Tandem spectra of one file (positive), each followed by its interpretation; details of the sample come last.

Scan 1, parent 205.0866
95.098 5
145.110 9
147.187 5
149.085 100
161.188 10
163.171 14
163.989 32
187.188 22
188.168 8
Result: Ion formula probably C12H13O3+. A better scan would help confirm this. Much of the strong signal is not assigned to this ion. Retention 33.3 min.

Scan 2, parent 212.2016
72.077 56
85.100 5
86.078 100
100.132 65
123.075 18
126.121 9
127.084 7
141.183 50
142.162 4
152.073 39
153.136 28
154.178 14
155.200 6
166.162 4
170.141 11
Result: Ion formula probably C13H26NO+. A better scan would help confirm this. Much of the strong signal is not assigned to this ion. Retention 33.3 min.

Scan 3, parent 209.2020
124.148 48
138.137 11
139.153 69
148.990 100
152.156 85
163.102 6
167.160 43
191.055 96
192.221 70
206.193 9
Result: Likely siloxane background ion. A better scan would help confirm this. Retention 33.9 min.

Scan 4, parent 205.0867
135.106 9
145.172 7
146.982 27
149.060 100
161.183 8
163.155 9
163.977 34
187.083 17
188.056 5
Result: Ion formula probably C12H13O3+. A better scan would help confirm this. Retention 32.9 min.
Peak assignments: 149.060: C9H9O2+ (C3H4O lost)

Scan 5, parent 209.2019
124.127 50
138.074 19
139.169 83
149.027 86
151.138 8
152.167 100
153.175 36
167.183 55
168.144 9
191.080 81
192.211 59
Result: Ion formula probably C13H25N2+. A better scan would help confirm this. Retention 33.4 min.

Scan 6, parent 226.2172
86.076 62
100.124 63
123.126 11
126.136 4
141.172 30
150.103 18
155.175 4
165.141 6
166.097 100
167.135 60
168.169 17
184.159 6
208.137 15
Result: Ion formula probably C14H28NO+. A better scan would help confirm this. Retention 33.2 min.

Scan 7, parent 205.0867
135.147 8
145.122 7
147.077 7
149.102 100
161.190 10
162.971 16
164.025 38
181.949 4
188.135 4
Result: Ion formula probably C12H13O3+. A better scan would help confirm this. Much of the strong signal is not assigned to this ion. Retention 33.7 min.

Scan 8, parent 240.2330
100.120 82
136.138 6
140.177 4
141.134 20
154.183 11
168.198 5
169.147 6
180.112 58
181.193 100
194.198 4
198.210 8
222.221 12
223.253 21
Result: Ion formula probably C15H30NO+. A better scan would help confirm this. Retention 33.0 min.

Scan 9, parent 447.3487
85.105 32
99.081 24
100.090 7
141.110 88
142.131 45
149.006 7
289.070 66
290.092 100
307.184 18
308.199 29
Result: Ion formula probably C28H47O4+. A better scan would help confirm this. Much of the strong signal is not assigned to this ion. Retention 33.7 min.

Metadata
Sample origin: Homo sapiens
Acquired on: LTQ Velos ETD
Study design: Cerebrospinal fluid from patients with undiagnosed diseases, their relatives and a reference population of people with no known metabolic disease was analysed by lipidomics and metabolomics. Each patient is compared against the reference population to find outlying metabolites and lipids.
Method: LC-MS/MS lipidomics, positive mode
Material: cerebrospinal fluid
Clinical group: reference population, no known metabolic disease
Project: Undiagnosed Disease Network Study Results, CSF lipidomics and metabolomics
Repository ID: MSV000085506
